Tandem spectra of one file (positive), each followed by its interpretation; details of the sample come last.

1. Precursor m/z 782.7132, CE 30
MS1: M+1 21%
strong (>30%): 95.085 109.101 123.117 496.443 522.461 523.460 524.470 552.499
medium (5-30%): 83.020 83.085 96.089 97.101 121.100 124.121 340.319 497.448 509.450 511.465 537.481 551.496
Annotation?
Tentative composition C48H94NO6+. The selected precursor is its M+2 isotope peak. Confidence 0.62. Observed at 20.5 min.

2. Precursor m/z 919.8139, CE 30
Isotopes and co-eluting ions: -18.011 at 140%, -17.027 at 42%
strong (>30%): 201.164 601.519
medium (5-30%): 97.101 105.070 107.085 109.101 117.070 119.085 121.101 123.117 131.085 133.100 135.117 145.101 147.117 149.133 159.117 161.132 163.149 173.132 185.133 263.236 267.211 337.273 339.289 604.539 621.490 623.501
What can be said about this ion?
Tentative composition C57H108NO7+. Observed at 20.5 min.

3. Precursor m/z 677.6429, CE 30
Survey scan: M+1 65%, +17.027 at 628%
strong (>30%): 83.085 [C6H11+] 85.101 [C6H13+] 97.101 [C7H13+] 111.117 [C8H15+] 125.133 [C9H17+]
medium (5-30%): 81.070 [C6H9+] 88.112 95.085 [C7H11+] 97.065 [C6H9O+] 102.128 109.101 [C8H13+] 111.080 [C7H11O+] 121.102 [C9H13+] 123.117 [C9H15+] 135.117 [C10H15+] 139.112 [C9H15O+] 149.132 [C11H17+] 151.149 163.149 [C12H19+] 167.144 181.159 [C12H21O+] 185.153 [C11H21O2+] 246.209 247.243 261.257 [C19H33+] 265.253 [C18H33O+] 279.269 494.316
Annotation?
Tentative composition C44H85O4+. Confidence 0.72. Observed at 20.5 min.

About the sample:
Acquired on: Thermo Orbitrap ID-X Tribrid
Run type: pooled QC
Method: positive mode lipidomics, C18
Run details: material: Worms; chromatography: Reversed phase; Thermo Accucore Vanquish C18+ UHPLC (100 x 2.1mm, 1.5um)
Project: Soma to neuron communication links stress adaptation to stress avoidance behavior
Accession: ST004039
